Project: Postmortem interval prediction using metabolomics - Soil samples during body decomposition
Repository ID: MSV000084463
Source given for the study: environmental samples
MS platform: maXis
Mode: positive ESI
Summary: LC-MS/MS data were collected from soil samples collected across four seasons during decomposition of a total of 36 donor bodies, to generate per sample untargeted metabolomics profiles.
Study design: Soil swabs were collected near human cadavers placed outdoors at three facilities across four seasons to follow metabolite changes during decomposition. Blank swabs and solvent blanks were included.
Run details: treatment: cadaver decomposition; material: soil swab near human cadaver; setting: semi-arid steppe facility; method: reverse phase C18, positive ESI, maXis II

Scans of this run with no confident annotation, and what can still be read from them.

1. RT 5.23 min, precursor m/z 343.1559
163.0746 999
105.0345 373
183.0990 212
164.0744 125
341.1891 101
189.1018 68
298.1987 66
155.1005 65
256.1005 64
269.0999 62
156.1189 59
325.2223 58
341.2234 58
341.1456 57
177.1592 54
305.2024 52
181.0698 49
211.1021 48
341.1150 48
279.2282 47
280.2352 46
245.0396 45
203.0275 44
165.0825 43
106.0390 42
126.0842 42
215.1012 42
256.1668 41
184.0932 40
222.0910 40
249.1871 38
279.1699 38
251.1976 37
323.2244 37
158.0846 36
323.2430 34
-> Likely Di(propylene glycol) dibenzoate, CC(COCC(C)OC(=O)c1ccccc1)OC(=O)c1ccccc1 or a close isomer (C20H22O5, [M+H]+). Likely class: Benzene and substituted derivatives.
Peak formulas, by exact mass: 163.0746: C10H11O2+ | 105.0345: C7H5O+
Chance of each structure for C20H22O5 [M+H]+: Di(propylene glycol) dibenzoate, CC(COCC(C)OC(=O)c1ccccc1)OC(=O)c1ccccc1 (0.43) | 2-(2-benzoyloxypropoxy)propyl benzoate, CC(COC(=O)c1ccccc1)OCC(C)OC(=O)c1ccccc1 (0.07) | 3-(3-benzoyloxypropoxy)propyl benzoate, O=C(OCCCOCCCOC(=O)c1ccccc1)c1ccccc1 (0.05) | something else (0.45)

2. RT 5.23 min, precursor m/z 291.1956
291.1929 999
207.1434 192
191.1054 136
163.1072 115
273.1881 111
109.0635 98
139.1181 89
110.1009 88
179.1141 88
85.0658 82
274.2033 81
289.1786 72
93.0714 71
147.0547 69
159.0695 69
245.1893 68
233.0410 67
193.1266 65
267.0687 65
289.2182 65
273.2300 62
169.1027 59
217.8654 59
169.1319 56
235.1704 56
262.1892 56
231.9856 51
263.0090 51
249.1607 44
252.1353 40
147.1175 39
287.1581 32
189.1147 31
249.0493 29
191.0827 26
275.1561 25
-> Ion formula C18H27O3+; adduct and structure open. This scan alone may not settle the call.

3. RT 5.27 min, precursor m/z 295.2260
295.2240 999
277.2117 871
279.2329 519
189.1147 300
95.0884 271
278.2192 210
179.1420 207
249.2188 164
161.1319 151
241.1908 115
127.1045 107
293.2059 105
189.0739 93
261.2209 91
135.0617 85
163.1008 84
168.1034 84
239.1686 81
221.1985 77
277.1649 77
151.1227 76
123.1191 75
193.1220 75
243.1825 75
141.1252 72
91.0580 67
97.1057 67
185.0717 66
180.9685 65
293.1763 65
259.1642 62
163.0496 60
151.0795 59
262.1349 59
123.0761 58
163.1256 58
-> Ion formula probably C18H31O3+.

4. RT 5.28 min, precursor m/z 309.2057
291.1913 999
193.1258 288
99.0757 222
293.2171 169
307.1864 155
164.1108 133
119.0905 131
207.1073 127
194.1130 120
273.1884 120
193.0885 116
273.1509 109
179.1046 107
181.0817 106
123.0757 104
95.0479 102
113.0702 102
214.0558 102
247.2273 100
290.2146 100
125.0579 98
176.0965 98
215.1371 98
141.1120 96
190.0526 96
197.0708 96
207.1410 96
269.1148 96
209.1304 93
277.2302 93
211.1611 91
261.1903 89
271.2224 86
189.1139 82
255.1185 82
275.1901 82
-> Ion formula probably C18H29O4+. This scan alone may not settle the call. Much of the strong signal is not assigned to this ion.

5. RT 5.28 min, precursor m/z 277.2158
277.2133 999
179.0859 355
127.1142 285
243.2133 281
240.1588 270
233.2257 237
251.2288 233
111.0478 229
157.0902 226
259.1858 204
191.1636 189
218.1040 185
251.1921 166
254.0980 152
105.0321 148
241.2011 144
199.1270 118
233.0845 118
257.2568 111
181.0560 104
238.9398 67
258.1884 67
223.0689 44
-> Ion formula C18H29O2+; adduct and structure open. This scan alone may not settle the call. Much of the strong signal is not assigned to this ion.

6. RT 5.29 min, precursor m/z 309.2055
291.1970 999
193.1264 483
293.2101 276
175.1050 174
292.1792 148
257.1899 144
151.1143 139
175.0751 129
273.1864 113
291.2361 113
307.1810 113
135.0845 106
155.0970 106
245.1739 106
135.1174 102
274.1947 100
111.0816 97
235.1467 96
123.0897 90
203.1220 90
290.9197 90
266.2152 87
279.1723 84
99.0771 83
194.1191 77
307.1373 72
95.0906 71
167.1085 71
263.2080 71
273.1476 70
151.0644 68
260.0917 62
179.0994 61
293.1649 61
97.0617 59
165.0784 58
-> Ion formula probably C18H29O4+.

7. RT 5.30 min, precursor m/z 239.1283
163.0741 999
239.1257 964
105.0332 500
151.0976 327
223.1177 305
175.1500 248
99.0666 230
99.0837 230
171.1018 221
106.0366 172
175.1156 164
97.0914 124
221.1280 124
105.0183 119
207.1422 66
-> C13H19O4+; most likely C13H18O4 as [M+H]+. No structure assigned. Likely class: Benzene and substituted derivatives. This scan alone may not settle the call.
Peak formulas, by exact mass: 239.1257: precursor | 171.1018: C9H15O3+ | 163.0741: C10H11O2+ | 151.0976: C6H15O4+ | 105.0332: C7H5O+ | 105.0183: C3H5O4+
Chance of each structure for C13H18O4 [M+H]+: 1-(2-hydroxypropoxy)propan-2-yl benzoate, CC(O)COCC(C)OC(=O)c1ccccc1 (0.30) | 3-(3-hydroxypropoxy)propyl benzoate, O=C(OCCCOCCCO)c1ccccc1 (0.11) | 2-(2-hydroxypropoxy)propyl benzoate, CC(O)COC(C)COC(=O)c1ccccc1 (0.05) | 1-(1-hydroxypropan-2-yloxy)propan-2-yl benzoate, CC(CO)OCC(C)OC(=O)c1ccccc1 (0.05) | 2-(1-hydroxypropan-2-yloxy)propyl benzoate, CC(CO)OC(C)COC(=O)c1ccccc1 (0.03) | something else (0.46)

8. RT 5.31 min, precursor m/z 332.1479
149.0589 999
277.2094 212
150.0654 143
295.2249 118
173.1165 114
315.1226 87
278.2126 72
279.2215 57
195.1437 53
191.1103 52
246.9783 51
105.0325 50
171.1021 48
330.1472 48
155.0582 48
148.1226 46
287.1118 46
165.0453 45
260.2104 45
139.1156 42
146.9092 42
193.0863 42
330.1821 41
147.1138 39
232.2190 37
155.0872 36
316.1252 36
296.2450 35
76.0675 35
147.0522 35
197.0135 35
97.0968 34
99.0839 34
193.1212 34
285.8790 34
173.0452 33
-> Ion formula probably C18H22NO5+.
Peak formulas, by exact mass: 315.1226: C18H19O5+ | 193.0863: C11H13O3+ | 173.1165: C9H17O3+ | 171.1021: C9H15O3+ | 149.0589: C9H9O2+ | 105.0325: C7H5O+

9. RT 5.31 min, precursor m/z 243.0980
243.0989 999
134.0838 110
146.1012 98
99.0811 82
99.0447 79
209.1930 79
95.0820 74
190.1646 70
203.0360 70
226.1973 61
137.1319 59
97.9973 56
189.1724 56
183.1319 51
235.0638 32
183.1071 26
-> Ion formula probably C13H16NaO3+. Another ion of the same compound would help confirm this.

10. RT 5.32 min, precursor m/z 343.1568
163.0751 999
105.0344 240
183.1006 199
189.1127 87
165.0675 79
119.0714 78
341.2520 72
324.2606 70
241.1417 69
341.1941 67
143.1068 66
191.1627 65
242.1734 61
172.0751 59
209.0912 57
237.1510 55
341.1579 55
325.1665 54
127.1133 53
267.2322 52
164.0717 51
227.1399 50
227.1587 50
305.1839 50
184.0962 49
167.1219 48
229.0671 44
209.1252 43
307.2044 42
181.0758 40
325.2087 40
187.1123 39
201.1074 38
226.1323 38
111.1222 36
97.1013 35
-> Tentatively Di(propylene glycol) dibenzoate, CC(COCC(C)OC(=O)c1ccccc1)OC(=O)c1ccccc1 (C20H22O5, [M+H]+). This scan alone may not settle the call.
Peak formulas, by exact mass: 229.0671: C17H9O+ | 189.1127: C9H17O4+ | 183.1006: C10H15O3+ | 163.0751: C10H11O2+ | 143.1068: C8H15O2+ | 127.1133: C8H15O+ | 119.0714: C5H11O3+ | 105.0344: C7H5O+
Chance of each structure for C20H22O5 [M+H]+: Di(propylene glycol) dibenzoate, CC(COCC(C)OC(=O)c1ccccc1)OC(=O)c1ccccc1 (0.58) | 2-(2-benzoyloxypropoxy)propyl benzoate, CC(COC(=O)c1ccccc1)OCC(C)OC(=O)c1ccccc1 (0.04) | 3-(2-benzoyloxypropoxy)propyl benzoate, CC(COCCCOC(=O)c1ccccc1)OC(=O)c1ccccc1 (0.03) | something else (0.35)

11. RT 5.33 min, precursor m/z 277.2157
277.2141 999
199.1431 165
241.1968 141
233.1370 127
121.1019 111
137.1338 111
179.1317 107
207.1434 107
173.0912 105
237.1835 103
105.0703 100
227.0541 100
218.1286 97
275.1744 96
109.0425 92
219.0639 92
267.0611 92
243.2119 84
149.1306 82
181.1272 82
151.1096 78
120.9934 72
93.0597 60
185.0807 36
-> Ion formula C18H29O2+; adduct and structure open. This scan alone may not settle the call.

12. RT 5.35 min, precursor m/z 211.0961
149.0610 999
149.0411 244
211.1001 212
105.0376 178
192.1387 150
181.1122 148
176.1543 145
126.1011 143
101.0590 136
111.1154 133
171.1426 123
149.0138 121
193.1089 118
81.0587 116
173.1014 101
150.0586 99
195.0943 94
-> Ion formula C11H15O4+; adduct and structure open. This scan alone may not settle the call.

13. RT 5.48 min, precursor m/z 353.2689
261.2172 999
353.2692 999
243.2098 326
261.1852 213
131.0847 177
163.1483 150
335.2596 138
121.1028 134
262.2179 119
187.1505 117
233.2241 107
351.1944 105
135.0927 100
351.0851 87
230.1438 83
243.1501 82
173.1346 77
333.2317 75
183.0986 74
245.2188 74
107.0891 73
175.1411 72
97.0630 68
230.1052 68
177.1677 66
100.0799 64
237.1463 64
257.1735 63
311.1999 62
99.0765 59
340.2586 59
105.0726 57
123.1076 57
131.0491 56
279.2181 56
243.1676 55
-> Ion formula C21H37O4+; adduct and structure open.

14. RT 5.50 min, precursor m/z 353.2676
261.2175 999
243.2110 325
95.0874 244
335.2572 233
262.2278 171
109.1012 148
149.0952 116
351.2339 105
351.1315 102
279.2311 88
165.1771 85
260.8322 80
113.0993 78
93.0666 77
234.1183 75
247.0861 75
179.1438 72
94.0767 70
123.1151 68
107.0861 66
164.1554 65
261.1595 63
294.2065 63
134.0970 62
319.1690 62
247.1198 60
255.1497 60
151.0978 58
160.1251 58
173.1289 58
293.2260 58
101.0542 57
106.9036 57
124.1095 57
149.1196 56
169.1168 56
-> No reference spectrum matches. No formula scored well. Precursor loses H2O to 335.2572. By mass alone: 107.0861 C8H11+.

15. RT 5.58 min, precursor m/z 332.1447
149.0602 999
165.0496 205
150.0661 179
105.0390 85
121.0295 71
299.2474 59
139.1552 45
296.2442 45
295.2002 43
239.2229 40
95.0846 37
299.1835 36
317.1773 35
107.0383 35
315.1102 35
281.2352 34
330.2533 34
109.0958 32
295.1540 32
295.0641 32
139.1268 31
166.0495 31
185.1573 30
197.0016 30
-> [M+NH4]+ of C18H18O5, probably Diethylene glycol dibenzoate, O=C(OCCOCCOC(=O)c1ccccc1)c1ccccc1. Likely class: Benzene and substituted derivatives. This scan alone may not settle the call.
Peak formulas, by exact mass: 149.0602: C9H9O2+ | 121.0295: C7H5O2+
Chance of each structure for C18H18O5 [M+NH4]+: Diethylene glycol dibenzoate, O=C(OCCOCCOC(=O)c1ccccc1)c1ccccc1 (0.84) | something else (0.16)

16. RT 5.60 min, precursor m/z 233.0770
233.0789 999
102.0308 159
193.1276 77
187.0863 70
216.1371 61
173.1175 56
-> Ion formula probably C11H14NaO4+. This scan alone may not settle the call.
